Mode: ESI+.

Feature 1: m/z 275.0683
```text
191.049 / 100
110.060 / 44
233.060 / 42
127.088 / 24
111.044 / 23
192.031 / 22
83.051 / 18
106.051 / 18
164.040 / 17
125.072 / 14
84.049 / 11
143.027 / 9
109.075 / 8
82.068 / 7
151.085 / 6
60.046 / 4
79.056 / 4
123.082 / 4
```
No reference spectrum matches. Tentative formulas, best first: C10H15N2O5S+ (score 0.24, explains 82%). Mass differences fit C2H2O to 233.060. Fragments with one fitting formula: 106.051 C3H8NO3+, 83.051 C5H7O+. Elutes at 2.1 min.

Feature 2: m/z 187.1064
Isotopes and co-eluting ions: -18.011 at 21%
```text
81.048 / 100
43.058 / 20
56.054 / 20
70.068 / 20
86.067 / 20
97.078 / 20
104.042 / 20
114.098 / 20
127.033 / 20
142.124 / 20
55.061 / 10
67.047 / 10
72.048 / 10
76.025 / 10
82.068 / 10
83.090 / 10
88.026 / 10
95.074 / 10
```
Ion formula probably C8H15N2O3+. The call may need more than this one scan. Some main peaks are unassigned, so the spectrum may be mixed. Elutes at 2.1 min.

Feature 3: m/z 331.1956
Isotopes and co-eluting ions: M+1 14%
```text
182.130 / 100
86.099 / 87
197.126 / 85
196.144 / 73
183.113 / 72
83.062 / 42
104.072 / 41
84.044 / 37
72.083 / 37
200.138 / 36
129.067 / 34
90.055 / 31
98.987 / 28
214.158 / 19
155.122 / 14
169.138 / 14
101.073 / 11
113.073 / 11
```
Ion formula probably C14H27N4O5+. The call may need more than this one scan. Elutes at 2.1 min.
Peak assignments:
- 72.083 C4H10N+
- 83.062 C4H7N2+
- 84.044 C4H6NO+
- 86.099 C5H12N+
- 90.055 C3H8NO2+
- 101.073 C4H9N2O+
- 104.072 C4H10NO2+
- 113.073 C5H9N2O+
- 129.067 C5H9N2O2+
- 182.130 C9H16N3O+
- 183.113 C9H15N2O2+
- 196.144 C10H18N3O+
- 197.126 C5H17N4O4+
Chance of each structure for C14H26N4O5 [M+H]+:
- Asn-Val-Val, CC(C)C(NC(=O)C(NC(=O)C(N)CC(N)=O)C(C)C)C(=O)O, p=0.38
- not listed, p=0.62

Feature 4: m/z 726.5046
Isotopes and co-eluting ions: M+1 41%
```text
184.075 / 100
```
Ion formula probably C38H74NNaO8P+. Class: Glycerophospholipids. Another ion of the same compound would help confirm this. Elutes at 2.1 min.

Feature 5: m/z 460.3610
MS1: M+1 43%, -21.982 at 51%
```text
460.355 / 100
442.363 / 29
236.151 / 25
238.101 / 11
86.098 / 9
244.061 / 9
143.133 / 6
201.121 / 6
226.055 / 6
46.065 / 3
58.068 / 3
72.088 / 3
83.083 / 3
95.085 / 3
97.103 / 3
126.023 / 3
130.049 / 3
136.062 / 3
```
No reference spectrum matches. No confident formula. Fragments with one fitting formula: 97.103 C7H13+, 86.098 C5H12N+, 46.065 C2H8N+. Elutes at 2.1 min.

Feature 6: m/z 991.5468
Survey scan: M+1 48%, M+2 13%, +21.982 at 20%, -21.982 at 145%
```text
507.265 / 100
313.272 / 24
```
Likely the lipid LPG 16:0 (C22H45O9P, [2M+Na]+). Another ion of the same compound would help confirm this. Elutes at 2.1 min.

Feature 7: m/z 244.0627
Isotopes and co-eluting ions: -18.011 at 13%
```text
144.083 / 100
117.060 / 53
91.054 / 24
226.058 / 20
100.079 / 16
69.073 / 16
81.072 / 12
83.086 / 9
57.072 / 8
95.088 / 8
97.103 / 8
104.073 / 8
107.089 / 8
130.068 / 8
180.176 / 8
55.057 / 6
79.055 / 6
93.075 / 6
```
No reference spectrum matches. Tentative formulas, best first: C10H14NO4S+ (score 0.21, explains 53%). Fragments with one fitting formula: 83.086 C6H11+, 79.055 C6H7+. Elutes at 2.1 min.

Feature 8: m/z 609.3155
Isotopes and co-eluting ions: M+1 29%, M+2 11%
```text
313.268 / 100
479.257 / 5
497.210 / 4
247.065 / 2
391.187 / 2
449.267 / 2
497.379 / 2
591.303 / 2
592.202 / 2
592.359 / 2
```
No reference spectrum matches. Tentative formulas, best first: C34H45N2O8+ (score 0.46, explains 64%). Elutes at 2.2 min.

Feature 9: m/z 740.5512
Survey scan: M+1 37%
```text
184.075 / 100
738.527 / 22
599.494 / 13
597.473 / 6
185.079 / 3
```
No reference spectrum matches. Tentative formulas, best first: C40H80NNaO7P+ (score 0.30, explains 74%). Elutes at 2.2 min.

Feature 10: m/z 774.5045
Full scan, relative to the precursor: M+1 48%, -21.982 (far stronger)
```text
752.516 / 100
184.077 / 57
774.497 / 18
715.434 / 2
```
Ion formula probably C44H73NO8P+. Some main peaks are unassigned, so the spectrum may be mixed. Elutes at 2.2 min.

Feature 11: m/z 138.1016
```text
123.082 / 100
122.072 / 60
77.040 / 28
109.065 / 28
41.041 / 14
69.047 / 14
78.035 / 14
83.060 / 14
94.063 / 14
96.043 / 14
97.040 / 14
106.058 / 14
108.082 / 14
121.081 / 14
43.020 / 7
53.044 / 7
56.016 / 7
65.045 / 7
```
Ion formula probably C7H12N3+. Elutes at 2.2 min.

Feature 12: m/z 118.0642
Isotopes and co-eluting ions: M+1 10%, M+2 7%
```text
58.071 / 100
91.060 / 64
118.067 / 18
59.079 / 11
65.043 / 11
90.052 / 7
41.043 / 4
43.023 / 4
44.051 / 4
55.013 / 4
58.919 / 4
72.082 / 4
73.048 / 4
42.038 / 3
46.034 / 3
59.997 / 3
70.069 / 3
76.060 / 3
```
Ion formula probably C8H8N+. Possibly formed in the source. Some main peaks are unassigned, so the spectrum may be mixed. Elutes at 2.2 min.

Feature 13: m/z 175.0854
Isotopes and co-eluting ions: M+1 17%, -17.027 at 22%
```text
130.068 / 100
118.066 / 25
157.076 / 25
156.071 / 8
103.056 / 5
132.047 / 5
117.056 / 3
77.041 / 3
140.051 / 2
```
C10H11N2O+; most likely C10H10N2O as [M+H]+. No structure assigned. Some main peaks are unassigned, so the spectrum may be mixed. Elutes at 2.2 min.

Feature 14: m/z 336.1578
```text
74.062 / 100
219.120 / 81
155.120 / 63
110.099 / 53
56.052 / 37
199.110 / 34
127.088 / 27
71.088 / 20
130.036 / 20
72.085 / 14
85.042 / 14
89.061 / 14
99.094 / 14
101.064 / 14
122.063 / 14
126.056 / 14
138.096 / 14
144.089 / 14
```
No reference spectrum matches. No confident formula. Fragments with one fitting formula: 155.120 C8H15N2O+, 110.099 C7H12N+, 99.094 C5H11N2+, 89.061 C4H9O2+, 85.042 C3H5N2O+, 71.088 C5H11+. Elutes at 2.2 min.

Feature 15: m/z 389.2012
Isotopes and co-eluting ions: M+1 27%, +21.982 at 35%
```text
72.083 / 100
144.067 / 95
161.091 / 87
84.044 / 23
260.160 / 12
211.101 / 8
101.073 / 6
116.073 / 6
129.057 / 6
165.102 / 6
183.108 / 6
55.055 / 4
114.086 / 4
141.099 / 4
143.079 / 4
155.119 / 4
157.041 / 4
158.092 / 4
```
Ion formula probably C16H29N4O7+. Elutes at 2.2 min.
Peak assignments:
- 55.055 C4H7+
- 72.083 C4H10N+
- 84.044 C4H6NO+
- 101.073 C4H9N2O+
- 116.073 C5H10NO2+
- 129.057 C6H9O3+
- 144.067 C6H10NO3+
- 155.119 C8H15N2O+
- 157.041 C9H5N2O+
- 158.092 C6H12N3O2+
- 260.160 C11H22N3O4+

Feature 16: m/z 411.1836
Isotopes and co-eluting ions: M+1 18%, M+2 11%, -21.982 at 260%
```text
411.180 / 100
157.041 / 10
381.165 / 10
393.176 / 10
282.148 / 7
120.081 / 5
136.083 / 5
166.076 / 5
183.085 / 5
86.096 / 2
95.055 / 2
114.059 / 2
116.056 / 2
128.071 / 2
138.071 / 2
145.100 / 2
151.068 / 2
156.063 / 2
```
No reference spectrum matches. No confident formula. Mass differences fit H2O to 393.176, C5H7NO3 to 282.148. Fragments with one fitting formula: 86.096 C5H12N+. Elutes at 2.2 min.

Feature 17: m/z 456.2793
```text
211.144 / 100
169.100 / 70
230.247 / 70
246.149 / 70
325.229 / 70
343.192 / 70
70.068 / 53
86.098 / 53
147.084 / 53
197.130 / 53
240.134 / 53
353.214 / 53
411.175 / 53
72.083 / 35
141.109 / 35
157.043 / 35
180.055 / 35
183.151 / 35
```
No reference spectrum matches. No confident formula. Fragments with one fitting formula: 86.098 C5H12N+, 72.083 C4H10N+. Elutes at 2.2 min.

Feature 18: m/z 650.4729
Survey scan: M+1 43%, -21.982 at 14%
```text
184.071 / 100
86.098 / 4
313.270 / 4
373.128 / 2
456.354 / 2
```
Ion formula probably C34H69NO8P+. Elutes at 2.2 min.

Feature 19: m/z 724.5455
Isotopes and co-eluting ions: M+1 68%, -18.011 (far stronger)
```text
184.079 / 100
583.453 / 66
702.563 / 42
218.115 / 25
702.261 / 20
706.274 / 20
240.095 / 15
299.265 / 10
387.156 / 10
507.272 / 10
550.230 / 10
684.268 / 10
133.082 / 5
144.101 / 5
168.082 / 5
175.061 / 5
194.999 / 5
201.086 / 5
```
Ion formula probably C38H79NO9P+. Another ion of the same compound would help confirm this. Elutes at 2.2 min.

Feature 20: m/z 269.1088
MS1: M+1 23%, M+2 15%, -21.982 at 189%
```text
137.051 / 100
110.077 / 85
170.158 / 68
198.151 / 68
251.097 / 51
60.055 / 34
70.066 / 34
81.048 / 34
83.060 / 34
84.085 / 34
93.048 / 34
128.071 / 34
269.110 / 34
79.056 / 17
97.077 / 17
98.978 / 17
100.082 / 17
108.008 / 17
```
Composition C10H18N2NaO5+; not identified further. Another ion of the same compound would help confirm this. Some main peaks are unassigned, so the spectrum may be mixed. Elutes at 2.2 min.

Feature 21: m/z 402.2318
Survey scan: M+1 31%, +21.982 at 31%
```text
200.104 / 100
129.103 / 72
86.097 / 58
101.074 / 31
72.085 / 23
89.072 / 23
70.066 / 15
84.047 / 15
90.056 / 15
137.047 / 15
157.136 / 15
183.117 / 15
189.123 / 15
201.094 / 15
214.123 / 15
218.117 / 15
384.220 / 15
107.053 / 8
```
Ion formula probably C17H32N5O6+. The call may need more than this one scan. Elutes at 2.2 min.
Peak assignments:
- 70.066 C4H8N+
- 86.097 C5H12N+
- 89.072 C3H9N2O+
- 90.056 C3H8NO2+
- 129.103 C6H13N2O+
- 137.047 C5H5N4O+
- 157.136 C8H17N2O+
- 183.117 C14H15+
- 200.104 C8H14N3O3+
- 201.094 C13H13O2+
- 214.123 C14H16NO+

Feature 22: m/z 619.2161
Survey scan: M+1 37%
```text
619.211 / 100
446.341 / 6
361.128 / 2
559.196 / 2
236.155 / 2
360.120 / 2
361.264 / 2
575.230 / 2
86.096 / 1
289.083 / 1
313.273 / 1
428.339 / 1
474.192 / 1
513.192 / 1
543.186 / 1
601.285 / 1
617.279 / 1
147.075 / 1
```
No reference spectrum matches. No confident formula. Mass differences fit CO2 to 575.230. Fragments with one fitting formula: 86.096 C5H12N+. Elutes at 2.2 min.

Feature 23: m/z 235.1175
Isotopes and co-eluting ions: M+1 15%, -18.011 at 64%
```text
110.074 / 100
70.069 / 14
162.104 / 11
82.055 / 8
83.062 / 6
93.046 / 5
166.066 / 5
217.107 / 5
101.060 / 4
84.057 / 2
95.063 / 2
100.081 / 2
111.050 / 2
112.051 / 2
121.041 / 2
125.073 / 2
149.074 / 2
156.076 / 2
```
Likely Cyclo(his-pro), O=C1C(Cc2cnc[nH]2)N=C(O)C2CCCN12 (C11H14N4O2, [M+H]+). Class: Carboxylic acids and derivatives. Elutes at 2.2 min.
Peak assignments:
- 83.062 C4H7N2+
- 93.046 C5H5N2+
- 162.104 C9H12N3+ loss of C2H3NO2
Chance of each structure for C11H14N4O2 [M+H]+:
- Cyclo(his-pro), O=C1C(Cc2cnc[nH]2)N=C(O)C2CCCN12, p=0.84
- not listed, p=0.16

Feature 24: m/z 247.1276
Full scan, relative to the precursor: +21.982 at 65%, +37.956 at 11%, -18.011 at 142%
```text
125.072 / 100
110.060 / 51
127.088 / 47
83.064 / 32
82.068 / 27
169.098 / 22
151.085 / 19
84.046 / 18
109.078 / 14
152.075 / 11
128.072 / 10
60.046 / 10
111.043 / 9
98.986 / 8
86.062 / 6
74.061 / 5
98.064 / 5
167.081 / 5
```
Tentatively 2,4-diacetamido-2,4,6-trideoxy-altrose, CC(=O)NC1C(C)OC(O)C(NC(C)=O)C1O or a related isomer (C10H18N2O5, [M+H]+). Elutes at 2.2 min.
Peak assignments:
- 60.046 C2H6NO+
- 74.061 C3H8NO+
- 84.046 C4H6NO+
- 86.062 C4H8NO+
- 109.078 C6H9N2+
- 110.060 C6H8NO+
- 125.072 C6H9N2O+
- 127.088 C6H11N2O+
- 128.072 C6H10NO2+
- 167.081 C8H11N2O2+ loss of C2H8O3
- 169.098 C8H13N2O2+ loss of C2H6O3
Chance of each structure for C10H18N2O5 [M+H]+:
- 2,4-diacetamido-2,4,6-trideoxy-altrose, CC(=O)NC1C(C)OC(O)C(NC(C)=O)C1O, p=0.39
- CC(=O)NC1C(O)OC(C)C(O)C1NC(C)=O, p=0.10
- CC(=O)NC(C(O)O)C1OC(C)C1NC(C)=O, p=0.04
- not listed, p=0.47

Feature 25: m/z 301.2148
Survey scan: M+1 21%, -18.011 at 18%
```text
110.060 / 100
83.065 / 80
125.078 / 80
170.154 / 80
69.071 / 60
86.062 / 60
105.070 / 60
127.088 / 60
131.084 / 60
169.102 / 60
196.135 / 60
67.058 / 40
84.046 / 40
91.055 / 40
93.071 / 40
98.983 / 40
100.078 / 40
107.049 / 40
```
Ion formula probably C20H29O2+. Some main peaks are unassigned, so the spectrum may be mixed. Elutes at 2.2 min.

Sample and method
Sample origin: Haliotis discus hannai
Mass spectrometer: ABI Sciex 5600 TripleTOF
Method: positive ion mode, HILIC
Acclimation: 30 °C for 62 days
Treatment: 31 °C acute heat for 3 hours
Material: hepatopancreas
This injection: heat exposure: group H exposure to 31°C for 3hours; chromatography: HILIC; Acquity UPLC BEH Amide (100 x 2.1mm, 1.7µm)
Title: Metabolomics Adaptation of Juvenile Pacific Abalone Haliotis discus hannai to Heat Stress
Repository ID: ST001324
